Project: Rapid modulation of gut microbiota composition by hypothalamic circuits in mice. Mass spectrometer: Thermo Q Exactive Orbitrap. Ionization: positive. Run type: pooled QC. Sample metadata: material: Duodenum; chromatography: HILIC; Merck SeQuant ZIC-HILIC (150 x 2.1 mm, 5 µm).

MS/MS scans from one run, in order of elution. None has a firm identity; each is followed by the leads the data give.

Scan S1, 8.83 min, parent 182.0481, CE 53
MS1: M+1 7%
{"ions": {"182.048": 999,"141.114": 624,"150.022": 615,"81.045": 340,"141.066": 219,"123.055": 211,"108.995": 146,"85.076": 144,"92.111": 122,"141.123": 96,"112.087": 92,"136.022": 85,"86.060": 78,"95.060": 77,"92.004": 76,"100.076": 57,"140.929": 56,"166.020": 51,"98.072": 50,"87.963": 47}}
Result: Mass differences fit CH4O to 150.022. Small ions: 100.076 C5H10NO+, 95.060 C5H7N2+, 86.060 C4H8NO+, 81.045 C4H5N2+. No confident formula. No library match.

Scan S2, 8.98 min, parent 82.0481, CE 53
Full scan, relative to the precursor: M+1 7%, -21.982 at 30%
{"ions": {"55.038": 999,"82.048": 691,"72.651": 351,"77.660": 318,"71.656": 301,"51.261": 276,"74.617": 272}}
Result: The ion is C4H5N2+. The selected precursor is its M+1 isotope peak.

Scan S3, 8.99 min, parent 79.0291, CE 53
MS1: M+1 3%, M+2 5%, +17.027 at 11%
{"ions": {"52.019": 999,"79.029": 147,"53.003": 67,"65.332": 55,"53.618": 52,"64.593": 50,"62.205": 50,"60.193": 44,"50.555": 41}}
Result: C4H3N2+; most likely C4H2N2 as [M+H]+. No structure assigned. Confidence 0.84.
Peak assignments: 79.029: C4H3N2+ precursor; 52.019: C3H2N+ loss of HCN

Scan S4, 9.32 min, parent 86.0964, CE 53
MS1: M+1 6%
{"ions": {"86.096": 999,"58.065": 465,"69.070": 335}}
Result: C5H12N+; most likely C5H11N as [M+H]+. No structure assigned. Confidence 0.87.
Peak assignments: 86.096: C5H12N+ precursor; 69.070: C5H9+ loss of NH3; 58.065: C3H8N+ loss of C2H4

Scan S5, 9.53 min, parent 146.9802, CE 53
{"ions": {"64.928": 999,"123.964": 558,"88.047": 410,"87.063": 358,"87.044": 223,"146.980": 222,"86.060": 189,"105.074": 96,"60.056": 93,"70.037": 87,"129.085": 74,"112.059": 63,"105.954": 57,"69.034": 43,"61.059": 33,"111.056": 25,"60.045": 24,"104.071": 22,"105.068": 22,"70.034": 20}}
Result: Reads as inorganic or metal-containing ion. Confidence 0.80. The spectrum may be mixed.

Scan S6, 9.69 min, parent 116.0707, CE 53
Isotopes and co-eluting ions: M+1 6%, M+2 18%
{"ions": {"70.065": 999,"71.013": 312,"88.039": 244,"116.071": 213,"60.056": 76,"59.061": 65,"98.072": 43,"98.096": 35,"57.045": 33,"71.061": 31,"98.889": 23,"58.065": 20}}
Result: C5H10NO2+; most likely C5H9NO2 as [M+H]+. No structure assigned. Likely class: Carboxylic acids and derivatives. Confidence 0.87.
Possible structures for C5H9NO2 [M+H]+ (probability): Proline, O=C(O)C1CCCN1: 40%; not listed: 60%
Peak assignments: 116.071: C5H10NO2+ precursor; 88.039: C3H6NO2+ loss of C2H4; 71.013: C3H3O2+ loss of C2H7N; 70.065: C4H8N+ loss of CH2O2

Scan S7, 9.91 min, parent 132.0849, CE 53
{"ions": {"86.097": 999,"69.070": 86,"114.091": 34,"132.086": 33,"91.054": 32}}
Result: Best ion formula, uncertain: C5H11N2O2+. The selected precursor is its M+1 isotope peak. The spectrum may be mixed.

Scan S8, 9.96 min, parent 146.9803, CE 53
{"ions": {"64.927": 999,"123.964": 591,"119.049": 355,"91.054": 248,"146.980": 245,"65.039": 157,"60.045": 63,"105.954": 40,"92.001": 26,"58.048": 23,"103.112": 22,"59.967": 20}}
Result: Reads as inorganic or metal-containing ion. A better scan would help confirm this. Confidence 0.78. The spectrum may be mixed.

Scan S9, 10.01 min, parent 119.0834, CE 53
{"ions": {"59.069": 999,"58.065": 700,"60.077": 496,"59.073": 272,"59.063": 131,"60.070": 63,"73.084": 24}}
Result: Small ions: 58.065 C3H8N+. No confident formula. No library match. The spectrum may be mixed.

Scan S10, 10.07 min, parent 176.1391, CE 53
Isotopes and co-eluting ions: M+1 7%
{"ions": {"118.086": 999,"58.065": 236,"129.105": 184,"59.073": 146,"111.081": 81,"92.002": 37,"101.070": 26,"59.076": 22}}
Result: Best ion formula, uncertain: C7H18N3O2+. Confidence 0.84.
Peak assignments: 118.086: C5H12NO2+ loss of C2H6N2; 58.065: C3H8N+ loss of C4H10N2O2

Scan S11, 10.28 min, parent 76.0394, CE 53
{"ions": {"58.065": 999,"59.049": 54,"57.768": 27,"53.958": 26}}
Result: Best ion formula, uncertain: C2H6NO2+. Much of the strong signal is not assigned to this ion.

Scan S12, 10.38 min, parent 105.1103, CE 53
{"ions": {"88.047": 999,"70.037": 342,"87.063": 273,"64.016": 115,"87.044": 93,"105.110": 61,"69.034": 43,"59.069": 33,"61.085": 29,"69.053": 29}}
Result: The ion is C5H14NO+. The selected precursor is its M+1 isotope peak. The spectrum may be mixed.

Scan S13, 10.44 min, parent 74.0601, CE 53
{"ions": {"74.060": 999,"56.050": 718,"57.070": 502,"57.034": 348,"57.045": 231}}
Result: C3H8NO+; most likely C3H7NO as [M+H]+. No structure assigned. Confidence 0.90. The spectrum may be mixed.
Possible structures for C3H7NO [M+H]+ (probability): Aminoacetone, CC(=O)CN: 42%; Acetone oxime, CC(C)=NO: 6%; N-Methylacetamide, CNC(C)=O: 3%; 3-Aminopropanal, NCCC=O: 3%; not listed: 46%
Peak assignments: 74.060: C3H8NO+ precursor; 57.034: C3H5O+ loss of NH3; 56.050: C3H6N+ loss of H2O

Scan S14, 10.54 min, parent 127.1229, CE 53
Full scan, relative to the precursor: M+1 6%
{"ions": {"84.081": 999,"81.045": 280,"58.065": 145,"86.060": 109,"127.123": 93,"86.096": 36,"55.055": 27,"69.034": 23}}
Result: C7H15N2+; most likely C7H14N2 as [M+H]+. No structure assigned. Confidence 0.72.
Peak assignments: 127.123: C7H15N2+ precursor; 84.081: C5H10N+ loss of C2H5N; 58.065: C3H8N+ loss of C4H7N

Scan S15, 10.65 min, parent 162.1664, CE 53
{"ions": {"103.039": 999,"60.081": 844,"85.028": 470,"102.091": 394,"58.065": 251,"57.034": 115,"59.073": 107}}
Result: No confident formula. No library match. The spectrum may be mixed.

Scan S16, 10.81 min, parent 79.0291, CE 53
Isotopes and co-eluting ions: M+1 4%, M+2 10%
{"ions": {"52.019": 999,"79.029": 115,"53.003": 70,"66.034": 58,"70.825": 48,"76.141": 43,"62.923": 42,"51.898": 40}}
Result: C4H3N2+; most likely C4H2N2 as [M+H]+. No structure assigned. Confidence 0.88.
Possible structures for C4H2N2 [M+H]+ (probability): fumaronitrile, N#CC=CC#N: 30%; C1=NC1=C1C=N1 (in silico): 4%; not listed: 66%
Peak assignments: 79.029: C4H3N2+ precursor; 52.019: C3H2N+ loss of HCN

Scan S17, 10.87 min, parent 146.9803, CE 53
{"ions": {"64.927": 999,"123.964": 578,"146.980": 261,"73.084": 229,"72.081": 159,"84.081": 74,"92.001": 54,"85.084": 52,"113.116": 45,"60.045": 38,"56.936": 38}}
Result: Reads as inorganic or metal-containing ion. Confidence 0.80.

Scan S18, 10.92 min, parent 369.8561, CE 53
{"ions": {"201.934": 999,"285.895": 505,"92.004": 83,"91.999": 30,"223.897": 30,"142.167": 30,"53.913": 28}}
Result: Reads as inorganic or metal-containing ion. Confidence 0.80.

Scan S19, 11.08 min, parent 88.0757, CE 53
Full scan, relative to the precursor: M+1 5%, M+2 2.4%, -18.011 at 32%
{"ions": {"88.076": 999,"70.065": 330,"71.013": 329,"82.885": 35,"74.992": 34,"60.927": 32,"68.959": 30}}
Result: C4H10NO+; most likely C4H9NO as [M+H]+. No structure assigned.
